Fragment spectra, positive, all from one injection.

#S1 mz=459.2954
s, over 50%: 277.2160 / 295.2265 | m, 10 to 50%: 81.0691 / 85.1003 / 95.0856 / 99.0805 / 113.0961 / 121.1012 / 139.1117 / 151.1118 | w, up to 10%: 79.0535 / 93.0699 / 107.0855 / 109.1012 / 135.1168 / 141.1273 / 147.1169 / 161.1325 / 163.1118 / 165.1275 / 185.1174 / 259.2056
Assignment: Tentative composition C24H43O8+. This scan alone may not settle the call. RT 562 s.
Peaks:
- 295.2265 = C18H31O3+
- 277.2160 = C18H29O2+
- 185.1174 = C10H17O3+
- 165.1275 = C11H17O+
- 163.1118 = C11H15O+
- 161.1325 = C12H17+
- 151.1118 = C10H15O+
- 147.1169 = C11H15+
- 141.1273 = C9H17O+
- 139.1117 = C9H15O+
- 135.1168 = C10H15+
- 121.1012 = C9H13+
- 113.0961 = C7H13O+
- 109.1012 = C8H13+
- 107.0855 = C8H11+
- 99.0805 = C6H11O+
- 95.0856 = C7H11+
- 93.0699 = C7H9+
- 85.1003 = C6H13+
- 81.0691 = C6H9+
- 79.0535 = C6H7+

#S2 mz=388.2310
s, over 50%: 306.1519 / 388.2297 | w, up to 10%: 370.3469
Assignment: Tentative composition C21H28F2N5+. RT 717 s.
Peaks:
- 388.2297 = precursor
- 306.1519 = C15H18F2N5+ (loss of C6H10)
Possible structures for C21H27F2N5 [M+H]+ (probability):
- 0.37 FC(F)c1cc(-c2ccnc(NC3CCCCC3)c2)nc(N2CCNCC2)c1
- 0.63 none of these

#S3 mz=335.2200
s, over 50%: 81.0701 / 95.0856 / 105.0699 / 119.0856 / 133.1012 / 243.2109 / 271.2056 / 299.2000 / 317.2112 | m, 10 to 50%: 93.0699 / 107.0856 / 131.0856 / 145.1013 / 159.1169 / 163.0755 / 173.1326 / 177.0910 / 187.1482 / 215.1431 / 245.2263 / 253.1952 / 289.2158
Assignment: Neutral losses: 2 H2O to 299.2000. Low-mass fragments fit 173.1326 C13H17+, 159.1169 C12H15+, 145.1013 C11H13+, 133.1012 C10H13+, 131.0856 C10H11+, 119.0856 C9H11+, 107.0856 C8H11+, 105.0699 C8H9+, 95.0856 C7H11+, 93.0699 C7H9+, 81.0701 C6H9+. RT 584 s.

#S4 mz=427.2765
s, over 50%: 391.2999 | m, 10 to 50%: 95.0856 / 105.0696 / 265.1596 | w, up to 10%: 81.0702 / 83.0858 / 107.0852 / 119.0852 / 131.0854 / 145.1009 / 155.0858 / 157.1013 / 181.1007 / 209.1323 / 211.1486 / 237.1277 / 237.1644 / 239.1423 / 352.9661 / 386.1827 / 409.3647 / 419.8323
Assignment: Neutral losses: HCl to 391.2999. Low-mass fragments fit 155.0858 C12H11+, 105.0696 C8H9+, 95.0856 C7H11+. Candidate ion formulas, none certain: C28H40ClO+ 0.44. RT 730 s.

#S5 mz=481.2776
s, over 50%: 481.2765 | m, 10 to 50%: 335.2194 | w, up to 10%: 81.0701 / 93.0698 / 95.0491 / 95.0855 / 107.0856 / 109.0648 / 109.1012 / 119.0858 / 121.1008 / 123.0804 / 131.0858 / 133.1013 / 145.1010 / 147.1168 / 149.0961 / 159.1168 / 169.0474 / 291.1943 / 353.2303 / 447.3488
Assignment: Tentative composition C24H42NaO8+. This ion alone may not settle the call. RT 564 s.
Peaks:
- 481.2765 = precursor
- 353.2303 = C18H34NaO5+
- 335.2194 = C18H32NaO4+
- 169.0474 = C6H10NaO4+
- 159.1168 = C12H15+
- 149.0961 = C10H13O+
- 147.1168 = C11H15+
- 145.1010 = C11H13+
- 133.1013 = C10H13+
- 131.0858 = C10H11+
- 123.0804 = C8H11O+
- 121.1008 = C9H13+
- 119.0858 = C9H11+
- 109.1012 = C8H13+
- 109.0648 = C7H9O+
- 107.0856 = C8H11+
- 95.0855 = C7H11+
- 95.0491 = C6H7O+
- 93.0698 = C7H9+
- 81.0701 = C6H9+

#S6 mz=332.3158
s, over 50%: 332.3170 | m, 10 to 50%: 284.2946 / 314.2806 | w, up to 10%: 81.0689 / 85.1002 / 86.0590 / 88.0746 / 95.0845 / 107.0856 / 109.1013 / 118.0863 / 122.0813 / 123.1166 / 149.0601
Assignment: Tentative composition C19H42NO3+. RT 597 s.
Peaks:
- 332.3170 = precursor
- 284.2946 = C18H38NO+ (loss of CH4O2)
- 122.0813 = C4H12NO3+
- 118.0863 = C5H12NO2+

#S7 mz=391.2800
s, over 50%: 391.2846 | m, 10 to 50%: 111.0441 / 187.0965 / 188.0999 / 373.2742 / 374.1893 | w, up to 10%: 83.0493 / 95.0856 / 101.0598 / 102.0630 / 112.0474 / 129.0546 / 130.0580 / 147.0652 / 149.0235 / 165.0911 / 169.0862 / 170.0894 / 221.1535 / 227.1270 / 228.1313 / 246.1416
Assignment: Low-mass fragments fit 169.0862 C9H13O3+, 129.0546 C6H9O3+, 111.0441 C6H7O2+, 101.0598 C5H9O2+, 83.0493 C5H7O+. RT 546 s.

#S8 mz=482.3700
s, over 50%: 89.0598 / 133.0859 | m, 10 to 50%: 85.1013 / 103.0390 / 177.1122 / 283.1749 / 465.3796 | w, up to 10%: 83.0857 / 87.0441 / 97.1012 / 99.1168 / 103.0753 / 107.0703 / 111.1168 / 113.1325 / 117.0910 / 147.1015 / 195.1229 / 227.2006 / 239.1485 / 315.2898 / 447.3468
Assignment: Ion C24H52NO8+, likely [M+NH4]+ of C24H48O8; structure open. RT 649 s.
Peaks:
- 283.1749 = C12H27O7+
- 177.1122 = C8H17O4+
- 147.1015 = C7H15O3+
- 133.0859 = C6H13O3+
- 111.1168 = C8H15+
- 103.0753 = C5H11O2+
- 103.0390 = C4H7O3+
- 99.1168 = C7H15+
- 97.1012 = C7H13+
- 89.0598 = C4H9O2+
- 87.0441 = C4H7O2+
- 85.1013 = C6H13+
Possible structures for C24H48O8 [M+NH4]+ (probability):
- 0.24 3,6,9,12,15,18-Hexaoxatriacontanoic acid, CCCCCCCCCCCCOCCOCCOCCOCCOCCOCC(=O)O
- 0.76 none of these

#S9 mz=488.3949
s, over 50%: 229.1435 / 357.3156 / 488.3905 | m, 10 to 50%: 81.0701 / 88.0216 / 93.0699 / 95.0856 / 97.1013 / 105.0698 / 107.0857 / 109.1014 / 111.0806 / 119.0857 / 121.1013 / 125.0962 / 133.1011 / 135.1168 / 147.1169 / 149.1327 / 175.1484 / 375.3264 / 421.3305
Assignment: Candidate ion formulas, none certain: C27H54NO6+ 0.89. Under C27H54NO6+: peaks explained: 421.3305 C26H45O4+, 375.3264 C25H43O2+, 357.3156 C25H41O+, 229.1435 C12H21O4+, 175.1484 C13H19+, 149.1327 C11H17+, 147.1169 C11H15+, 135.1168 C10H15+, 133.1011 C10H13+, 125.0962 C8H13O+, 121.1013 C9H13+, 119.0857 C9H11+, 111.0806 C7H11O+, 109.1014 C8H13+, 107.0857 C8H11+, 105.0698 C8H9+, 97.1013 C7H13+, 95.0856 C7H11+, 93.0699 C7H9+, 81.0701 C6H9+. RT 616 s.

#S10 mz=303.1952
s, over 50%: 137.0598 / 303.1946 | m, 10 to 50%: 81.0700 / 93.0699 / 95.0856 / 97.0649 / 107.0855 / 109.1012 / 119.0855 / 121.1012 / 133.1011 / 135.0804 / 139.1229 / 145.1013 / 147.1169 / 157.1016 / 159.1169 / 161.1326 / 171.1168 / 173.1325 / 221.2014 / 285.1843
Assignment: Ion C19H27O3+, likely [M+H]+ of C19H26O3; structure open. Class: Steroids and steroid derivatives. RT 572 s.
Peaks:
- 303.1946 = precursor
- 285.1843 = C19H25O2+ (loss of H2O)
- 173.1325 = C13H17+
- 171.1168 = C13H15+
- 161.1326 = C12H17+
- 159.1169 = C12H15+
- 157.1016 = C12H13+
- 147.1169 = C11H15+
- 145.1013 = C11H13+
- 137.0598 = C8H9O2+
- 135.0804 = C9H11O+
- 133.1011 = C10H13+
- 121.1012 = C9H13+
- 119.0855 = C9H11+
- 109.1012 = C8H13+
- 107.0855 = C8H11+
- 97.0649 = C6H9O+
- 95.0856 = C7H11+
- 93.0699 = C7H9+
- 81.0700 = C6H9+

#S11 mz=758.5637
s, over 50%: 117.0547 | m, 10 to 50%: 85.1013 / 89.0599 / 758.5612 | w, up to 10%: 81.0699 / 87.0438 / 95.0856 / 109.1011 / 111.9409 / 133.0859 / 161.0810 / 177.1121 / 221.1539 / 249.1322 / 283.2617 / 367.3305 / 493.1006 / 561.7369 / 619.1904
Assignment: Tentative composition C38H80NO13+. This spectrum alone may not be enough to confirm it. RT 699 s.
Peaks:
- 758.5612 = precursor
- 161.0810 = C7H13O4+
- 133.0859 = C6H13O3+
- 117.0547 = C5H9O3+
- 89.0599 = C4H9O2+
- 85.1013 = C6H13+
Possible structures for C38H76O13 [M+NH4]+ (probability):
- 0.27 CCCCCCCCCCCCCCCC(=O)OCCOCCOCCOCCOCCOCCOCCOCCOCCOCCOCCO
- 0.73 none of these

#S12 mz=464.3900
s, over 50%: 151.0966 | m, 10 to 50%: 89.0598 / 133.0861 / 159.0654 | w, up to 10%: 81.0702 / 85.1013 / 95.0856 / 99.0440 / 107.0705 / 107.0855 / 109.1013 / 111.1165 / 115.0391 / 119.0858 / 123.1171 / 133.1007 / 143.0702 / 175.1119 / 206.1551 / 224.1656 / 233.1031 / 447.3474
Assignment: Low-mass fragments fit 159.0654 C7H11O4+, 151.0966 C6H15O4+, 133.0861 C6H13O3+, 99.0440 C5H7O2+, 89.0598 C4H9O2+. Often a marker: 89.0598 (polyethylene glycol unit); isomers are possible. RT 674 s.

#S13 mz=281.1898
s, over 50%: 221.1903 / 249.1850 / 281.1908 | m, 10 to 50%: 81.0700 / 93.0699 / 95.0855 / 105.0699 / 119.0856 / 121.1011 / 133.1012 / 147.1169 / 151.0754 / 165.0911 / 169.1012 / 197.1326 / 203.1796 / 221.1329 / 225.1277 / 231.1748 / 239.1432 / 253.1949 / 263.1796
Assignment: Composition C20H25O+; not identified further. This scan alone may not settle the call. RT 629 s.
Peaks:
- 281.1908 = precursor
- 263.1796 = C20H23+ (loss of H2O)
- 253.1949 = C19H25+ (loss of CO)
- 239.1432 = C17H19O+ (loss of C3H6)
- 231.1748 = C16H23O+ (loss of C4H2)
- 225.1277 = C16H17O+ (loss of C4H8)
- 221.1329 = C17H17+ (loss of C3H8O)
- 197.1326 = C15H17+ (loss of C5H8O)
- 169.1012 = C13H13+
- 147.1169 = C11H15+
- 133.1012 = C10H13+
- 121.1011 = C9H13+
- 119.0856 = C9H11+
- 105.0699 = C8H9+
- 95.0855 = C7H11+
- 93.0699 = C7H9+
- 81.0700 = C6H9+

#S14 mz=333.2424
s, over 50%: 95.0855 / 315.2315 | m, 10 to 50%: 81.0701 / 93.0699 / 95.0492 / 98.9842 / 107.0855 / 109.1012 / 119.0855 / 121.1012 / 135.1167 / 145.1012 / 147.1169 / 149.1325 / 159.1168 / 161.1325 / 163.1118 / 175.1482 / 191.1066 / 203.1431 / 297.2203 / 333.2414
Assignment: Ion C21H33O3+, likely [M+H]+ of C21H32O3; structure open. RT 559 s.
Peaks:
- 333.2414 = precursor
- 315.2315 = C21H31O2+ (loss of H2O)
- 203.1431 = C14H19O+
- 191.1066 = C12H15O2+
- 175.1482 = C13H19+
- 163.1118 = C11H15O+
- 161.1325 = C12H17+
- 159.1168 = C12H15+
- 149.1325 = C11H17+
- 147.1169 = C11H15+
- 145.1012 = C11H13+
- 135.1167 = C10H15+
- 121.1012 = C9H13+
- 119.0855 = C9H11+
- 109.1012 = C8H13+
- 107.0855 = C8H11+
- 95.0855 = C7H11+
- 95.0492 = C6H7O+
- 93.0699 = C7H9+
- 81.0701 = C6H9+
Possible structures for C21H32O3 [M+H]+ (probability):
- 0.24 Alfaxalone, CC(=O)C1CCC2C3CCC4CC(O)CCC4(C)C3C(=O)CC12C
- 0.06 CC(=O)C1CCC2C3CCC4CCC(O)CC4(C)C3C(=O)CC12C
- 0.05 CC(=O)C1CCC2C3CCC4CCCC(O)C4(C)C3C(=O)CC12C
- 0.05 CC(=O)C1CCC2C3CCC4CC(O)C(=O)CC4(C)C3CCC12C
- 0.03 CC(=O)C1CCC2(C)C(CCC3C4CCC(=O)OC4(C)CCC32)C1 (in silico)
- 0.57 none of these

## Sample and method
Source given for the study: environmental samples
Mass spectrometer: Q Exactive
This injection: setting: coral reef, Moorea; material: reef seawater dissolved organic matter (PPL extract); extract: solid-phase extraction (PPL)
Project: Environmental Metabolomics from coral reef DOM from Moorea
